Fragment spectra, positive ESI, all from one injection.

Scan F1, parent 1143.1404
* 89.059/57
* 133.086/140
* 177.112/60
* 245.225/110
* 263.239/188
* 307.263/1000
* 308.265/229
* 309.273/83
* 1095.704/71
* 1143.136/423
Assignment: Formula: undetermined. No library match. It comes off at 12.3 min.

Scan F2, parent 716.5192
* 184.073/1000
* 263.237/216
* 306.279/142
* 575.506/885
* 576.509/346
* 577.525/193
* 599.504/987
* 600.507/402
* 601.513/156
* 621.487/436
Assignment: Best ion formula, uncertain: C39H75NO8P+. Likely class: Glycerophospholipids. It comes off at 10.4 min.
Fragment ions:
- 184.073 = C5H15NO4P+
- 306.279 = C20H36NO+
- 575.506 = C37H67O4+
- 621.487 = C34H70O7P+ loss of C5H5NO

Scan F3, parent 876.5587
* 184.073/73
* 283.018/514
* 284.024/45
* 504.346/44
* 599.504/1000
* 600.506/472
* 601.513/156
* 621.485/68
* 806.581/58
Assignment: Best ion formula, uncertain: C45H83NO13P+. It comes off at 8.4 min.
Fragment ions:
- 184.073 = C5H15NO4P+
- 504.346 = C26H51NO6P+
- 599.504 = C39H67O4+
- 621.485 = C34H70O7P+

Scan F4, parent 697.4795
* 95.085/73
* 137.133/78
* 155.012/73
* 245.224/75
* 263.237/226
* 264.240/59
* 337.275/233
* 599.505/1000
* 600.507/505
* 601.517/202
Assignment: Tentatively the lipid PA 36:4 (C39H69O8P, [M+H]+). It comes off at 10.7 min.
Fragment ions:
- 95.085 = C7H11+
- 137.133 = C10H17+
- 337.275 = C21H37O3+
- 599.505 = C39H67O4+ loss of H3PO4
- 601.517 = C39H69O4+ loss of HO4P

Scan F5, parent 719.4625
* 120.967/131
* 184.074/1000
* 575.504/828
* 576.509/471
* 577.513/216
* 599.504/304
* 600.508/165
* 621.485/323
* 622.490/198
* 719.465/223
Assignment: Mass differences fit H3PO4 to 621.485. Formula: undetermined. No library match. It comes off at 10.3 min.

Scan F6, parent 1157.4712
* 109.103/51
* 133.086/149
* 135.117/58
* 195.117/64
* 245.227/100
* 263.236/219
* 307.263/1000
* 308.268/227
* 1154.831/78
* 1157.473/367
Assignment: Formula: undetermined. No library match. It comes off at 12.5 min.

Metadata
Acquired on: maXis
Method: no injection blank
Run type: blank
Title: GFOP - Food - Plate15 grain
Accession: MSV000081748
